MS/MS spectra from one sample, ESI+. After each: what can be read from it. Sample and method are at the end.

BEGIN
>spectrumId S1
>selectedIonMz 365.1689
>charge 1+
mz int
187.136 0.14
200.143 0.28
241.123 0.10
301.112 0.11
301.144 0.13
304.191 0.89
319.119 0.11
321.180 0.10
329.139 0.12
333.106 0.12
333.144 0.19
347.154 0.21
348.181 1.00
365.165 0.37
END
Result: No annotation. Retention 3.4 min.

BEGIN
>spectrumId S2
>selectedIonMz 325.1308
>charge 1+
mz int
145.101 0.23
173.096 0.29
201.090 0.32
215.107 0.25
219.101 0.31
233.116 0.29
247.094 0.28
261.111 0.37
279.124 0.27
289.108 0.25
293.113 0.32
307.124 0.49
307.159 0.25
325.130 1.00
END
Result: Probably not a sample metabolite as such: calcium adduct ion, CaC13H26O5Na+. Estimated probability 0.55. Retention 3.2 min.

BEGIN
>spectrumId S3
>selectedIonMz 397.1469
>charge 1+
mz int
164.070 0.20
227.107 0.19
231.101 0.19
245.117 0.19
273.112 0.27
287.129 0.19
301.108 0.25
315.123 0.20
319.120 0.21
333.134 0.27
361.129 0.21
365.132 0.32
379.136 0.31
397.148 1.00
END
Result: Mass differences fit H2O to 379.136. Peaks explained: 333.134 C18H21O6+, 273.112 C16H17O4+. Ion C19H25O9+, likely [M+H]+ of C19H24O9; structure open. Estimated probability 0.93. Retention 3.5 min.

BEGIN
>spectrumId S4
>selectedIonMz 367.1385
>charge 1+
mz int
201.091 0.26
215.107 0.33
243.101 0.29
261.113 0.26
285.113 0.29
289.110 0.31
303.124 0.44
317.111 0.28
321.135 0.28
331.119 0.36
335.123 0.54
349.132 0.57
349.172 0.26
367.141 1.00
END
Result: Peaks explained: 331.119 C18H19O6+, 303.124 C17H19O5+, 243.101 C15H15O3+, 215.107 C14H15O2+. Ion C18H23O8+, likely [M+H]+ of C18H22O8; structure open. Estimated probability 0.96. Retention 3.3 min.

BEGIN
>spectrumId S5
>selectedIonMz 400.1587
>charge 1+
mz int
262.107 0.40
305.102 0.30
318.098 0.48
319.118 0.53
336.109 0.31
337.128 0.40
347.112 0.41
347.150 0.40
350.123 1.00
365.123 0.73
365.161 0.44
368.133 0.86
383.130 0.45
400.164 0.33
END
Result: Mass differences fit CH4O to 368.133. Ion formula probably C18H26NO9+. Estimated probability 0.81. Retention 3.2 min.

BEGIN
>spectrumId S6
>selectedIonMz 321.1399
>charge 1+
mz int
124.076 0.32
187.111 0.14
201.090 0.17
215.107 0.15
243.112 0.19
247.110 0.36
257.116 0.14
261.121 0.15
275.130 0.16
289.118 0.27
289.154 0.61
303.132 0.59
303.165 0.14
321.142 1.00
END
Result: Likely metal adduct ion. Estimated probability 0.57. Retention 3.5 min.

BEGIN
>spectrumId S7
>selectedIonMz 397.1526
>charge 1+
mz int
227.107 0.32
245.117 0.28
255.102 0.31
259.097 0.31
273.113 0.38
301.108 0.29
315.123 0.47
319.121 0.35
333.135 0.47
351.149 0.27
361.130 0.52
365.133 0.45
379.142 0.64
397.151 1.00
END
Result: Probably not a sample metabolite as such: calcium adduct ion, CaC15H32NO6Cl+. Estimated probability 0.68. Retention 3.2 min.

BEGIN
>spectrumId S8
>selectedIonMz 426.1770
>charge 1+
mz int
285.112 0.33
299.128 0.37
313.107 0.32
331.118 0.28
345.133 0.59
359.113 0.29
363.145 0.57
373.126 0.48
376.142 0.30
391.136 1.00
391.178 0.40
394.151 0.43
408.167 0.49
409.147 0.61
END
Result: Mass differences fit H2O to 408.167, CH4O to 394.151. Composition C20H28NO9+; not identified further. Estimated probability 0.99. Retention 3.5 min.

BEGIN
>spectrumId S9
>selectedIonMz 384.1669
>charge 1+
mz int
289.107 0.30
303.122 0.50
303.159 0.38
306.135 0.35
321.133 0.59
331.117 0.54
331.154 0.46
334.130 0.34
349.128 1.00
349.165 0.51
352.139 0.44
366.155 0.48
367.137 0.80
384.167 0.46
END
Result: Likely metal adduct ion. Estimated probability 0.78. Retention 3.5 min.

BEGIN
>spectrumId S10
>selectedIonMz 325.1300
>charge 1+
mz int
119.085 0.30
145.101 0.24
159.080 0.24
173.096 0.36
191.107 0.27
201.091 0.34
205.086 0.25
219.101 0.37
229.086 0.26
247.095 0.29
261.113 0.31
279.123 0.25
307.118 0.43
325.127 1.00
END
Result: Mass differences fit CH2O2 to 279.123, CH2O2 + H2O to 261.113. Ion C16H21O7+, likely [M+H]+ of C16H20O7; structure open. Estimated probability 0.83. Retention 3.5 min.

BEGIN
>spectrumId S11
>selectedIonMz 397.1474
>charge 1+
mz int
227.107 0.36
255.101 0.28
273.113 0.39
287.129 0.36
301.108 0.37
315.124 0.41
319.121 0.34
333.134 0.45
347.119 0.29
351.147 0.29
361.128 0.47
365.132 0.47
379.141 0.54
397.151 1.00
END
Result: Ion C19H25O9+, likely [M+H]+ of C19H24O9; structure open. Estimated probability 0.96. Retention 3.2 min.

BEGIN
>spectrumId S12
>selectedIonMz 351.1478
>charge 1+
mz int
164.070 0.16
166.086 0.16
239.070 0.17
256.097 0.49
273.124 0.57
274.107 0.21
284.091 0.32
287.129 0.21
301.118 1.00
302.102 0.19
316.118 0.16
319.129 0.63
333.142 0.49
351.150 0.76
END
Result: Unassigned. Retention 3.4 min.

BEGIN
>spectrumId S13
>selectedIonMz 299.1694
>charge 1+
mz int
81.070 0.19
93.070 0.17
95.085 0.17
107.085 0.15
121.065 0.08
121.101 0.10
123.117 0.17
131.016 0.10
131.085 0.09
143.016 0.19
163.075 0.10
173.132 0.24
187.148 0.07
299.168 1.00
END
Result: Low-mass fragments fit 95.085 C7H11+, 93.070 C7H9+, 81.070 C6H9+. Retention 3.4 min.

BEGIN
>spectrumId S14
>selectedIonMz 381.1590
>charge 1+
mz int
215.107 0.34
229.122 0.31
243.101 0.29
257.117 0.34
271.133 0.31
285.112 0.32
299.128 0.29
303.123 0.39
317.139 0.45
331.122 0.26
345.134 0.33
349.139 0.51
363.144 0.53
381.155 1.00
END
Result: Probably not a sample metabolite as such: calcium adduct ion, CaC15H32NO5Cl+. Estimated probability 0.62. Retention 3.6 min.

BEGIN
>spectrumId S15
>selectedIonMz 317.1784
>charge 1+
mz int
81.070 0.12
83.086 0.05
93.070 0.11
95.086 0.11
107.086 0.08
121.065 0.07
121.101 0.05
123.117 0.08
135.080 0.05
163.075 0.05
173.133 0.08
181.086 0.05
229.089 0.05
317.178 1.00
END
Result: Low-mass fragments fit 95.086 C7H11+, 93.070 C7H9+, 81.070 C6H9+. Ranked ion formulas (unconfirmed): C16H29O4S+, score 0.46. Retention 3.5 min.

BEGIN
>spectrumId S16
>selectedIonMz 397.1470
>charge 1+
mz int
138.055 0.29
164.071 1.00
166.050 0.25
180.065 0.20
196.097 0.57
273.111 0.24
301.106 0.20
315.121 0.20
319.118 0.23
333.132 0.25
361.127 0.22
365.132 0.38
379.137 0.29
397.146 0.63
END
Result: Mass differences fit H2O to 379.137, 2 H2O to 361.127. Low-mass fragments fit 138.055 C7H8NO2+. Retention 3.4 min.

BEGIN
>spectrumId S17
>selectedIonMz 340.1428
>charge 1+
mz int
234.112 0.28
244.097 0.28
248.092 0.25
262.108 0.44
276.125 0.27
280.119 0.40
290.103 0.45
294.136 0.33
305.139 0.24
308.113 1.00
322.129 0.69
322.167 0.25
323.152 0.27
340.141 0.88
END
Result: Unknown. Retention 3.3 min.

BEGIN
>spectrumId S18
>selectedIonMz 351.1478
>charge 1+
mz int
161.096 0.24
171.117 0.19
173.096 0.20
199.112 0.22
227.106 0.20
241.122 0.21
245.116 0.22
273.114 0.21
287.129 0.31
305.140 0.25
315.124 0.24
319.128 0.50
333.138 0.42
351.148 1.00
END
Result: Probably not a sample metabolite as such: calcium adduct ion, CaC12H29N3O4S+. Estimated probability 0.58. Retention 3.5 min.

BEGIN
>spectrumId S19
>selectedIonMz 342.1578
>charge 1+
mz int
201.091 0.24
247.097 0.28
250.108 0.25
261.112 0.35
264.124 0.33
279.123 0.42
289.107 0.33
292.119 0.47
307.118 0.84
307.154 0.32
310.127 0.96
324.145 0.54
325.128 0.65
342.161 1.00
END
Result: Probably not a sample metabolite as such: calcium adduct ion, CaC15H28NO5+. Estimated probability 0.69. Retention 3.4 min.

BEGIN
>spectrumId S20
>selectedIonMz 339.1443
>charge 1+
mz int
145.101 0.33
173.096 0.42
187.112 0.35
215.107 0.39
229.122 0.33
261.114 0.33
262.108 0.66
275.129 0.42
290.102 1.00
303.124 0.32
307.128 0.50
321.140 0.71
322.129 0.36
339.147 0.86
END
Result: Mass differences fit 2 H2O to 303.124, CH2O2 + H2O to 275.129. Low-mass fragments fit 145.101 C11H13+. Retention 3.4 min.

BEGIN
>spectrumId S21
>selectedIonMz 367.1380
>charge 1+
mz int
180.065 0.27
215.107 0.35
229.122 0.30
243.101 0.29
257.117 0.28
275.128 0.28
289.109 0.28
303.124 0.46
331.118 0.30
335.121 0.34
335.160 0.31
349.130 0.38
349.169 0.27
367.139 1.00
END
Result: Mass differences fit 2 H2O to 331.118. Main product ions: 349.130 C18H21O7+, 331.118 C18H19O6+, 215.107 C14H15O2+. Ion C18H23O8+, likely [M+H]+ of C18H22O8; structure open. Estimated probability 0.94. Retention 3.5 min.

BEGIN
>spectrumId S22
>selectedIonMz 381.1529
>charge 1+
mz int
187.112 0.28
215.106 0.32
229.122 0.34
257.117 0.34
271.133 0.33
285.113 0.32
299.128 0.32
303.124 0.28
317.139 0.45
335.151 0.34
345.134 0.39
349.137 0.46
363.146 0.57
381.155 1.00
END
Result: Main product ions: 345.134 C19H21O6+, 317.139 C18H21O5+, 257.117 C16H17O3+, 229.122 C15H17O2+. Ion C19H25O8+, likely [M+H]+ of C19H24O8; structure open. Estimated probability 0.91. Retention 3.6 min.

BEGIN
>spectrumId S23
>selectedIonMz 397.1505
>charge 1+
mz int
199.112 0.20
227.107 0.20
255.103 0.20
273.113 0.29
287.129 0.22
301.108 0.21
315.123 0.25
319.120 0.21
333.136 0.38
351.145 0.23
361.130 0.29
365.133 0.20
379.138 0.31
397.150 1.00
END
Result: Mass differences fit 2 H2O to 361.130, CH2O2 to 351.145. Ion C19H25O9+, likely [M+H]+ of C19H24O9; structure open. Estimated probability 0.93. Retention 3.3 min.

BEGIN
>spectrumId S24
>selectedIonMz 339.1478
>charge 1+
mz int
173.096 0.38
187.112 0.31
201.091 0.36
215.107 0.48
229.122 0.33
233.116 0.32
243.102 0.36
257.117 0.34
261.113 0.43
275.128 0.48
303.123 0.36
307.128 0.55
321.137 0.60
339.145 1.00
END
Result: Probably not a sample metabolite as such: calcium adduct ion, CaC14H25N3O4+. Estimated probability 0.51. Retention 3.5 min.

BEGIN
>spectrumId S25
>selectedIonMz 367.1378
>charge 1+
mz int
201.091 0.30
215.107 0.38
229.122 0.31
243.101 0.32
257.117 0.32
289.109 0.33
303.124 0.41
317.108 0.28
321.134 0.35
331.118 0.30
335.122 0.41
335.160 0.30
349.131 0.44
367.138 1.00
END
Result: Mass differences fit 2 H2O to 331.118. Peaks explained: 321.134 C17H21O6+, 303.124 C17H19O5+, 243.101 C15H15O3+, 215.107 C14H15O2+. Ion C18H23O8+, likely [M+H]+ of C18H22O8; structure open. Estimated probability 0.96. Retention 3.4 min.

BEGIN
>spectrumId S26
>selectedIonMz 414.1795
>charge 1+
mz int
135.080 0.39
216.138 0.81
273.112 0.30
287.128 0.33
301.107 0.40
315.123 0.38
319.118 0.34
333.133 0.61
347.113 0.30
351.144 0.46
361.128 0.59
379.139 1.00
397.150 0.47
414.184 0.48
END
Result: Likely metal adduct ion. Estimated probability 0.74. Retention 3.3 min.

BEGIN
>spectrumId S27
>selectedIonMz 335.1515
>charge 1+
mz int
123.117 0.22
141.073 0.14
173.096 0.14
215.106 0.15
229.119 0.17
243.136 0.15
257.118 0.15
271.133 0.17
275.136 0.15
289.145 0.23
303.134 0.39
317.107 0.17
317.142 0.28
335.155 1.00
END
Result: Low-mass fragments fit 123.117 C9H15+. Retention 3.5 min.

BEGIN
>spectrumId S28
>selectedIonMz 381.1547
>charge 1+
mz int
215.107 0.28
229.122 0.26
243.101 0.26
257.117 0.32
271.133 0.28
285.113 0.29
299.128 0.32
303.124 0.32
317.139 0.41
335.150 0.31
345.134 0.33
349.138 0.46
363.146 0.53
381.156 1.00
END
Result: Mass differences fit 2 H2O to 345.134, CH2O2 to 335.150, CH2O2 + H2O to 317.139. Ion C19H25O8+, likely [M+H]+ of C19H24O8; structure open. Estimated probability 0.91. Retention 3.5 min.

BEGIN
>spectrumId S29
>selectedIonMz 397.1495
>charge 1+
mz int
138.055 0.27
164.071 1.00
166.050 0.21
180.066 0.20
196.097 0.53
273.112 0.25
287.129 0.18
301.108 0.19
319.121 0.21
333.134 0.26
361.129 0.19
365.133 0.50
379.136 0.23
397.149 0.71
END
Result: Mass differences fit 2 H2O to 361.129, CH2O2 + H2O to 333.134. Ion C19H25O9+, likely [M+H]+ of C19H24O9; structure open. Estimated probability 0.94. Retention 3.4 min.

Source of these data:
Source given for the study: environmental samples
MS platform: Q Exactive
Extract: solid phase extraction (PPL), methanol
Material: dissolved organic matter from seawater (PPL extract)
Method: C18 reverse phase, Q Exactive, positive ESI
Title: Lab ETNP 2017 and 2018
MassIVE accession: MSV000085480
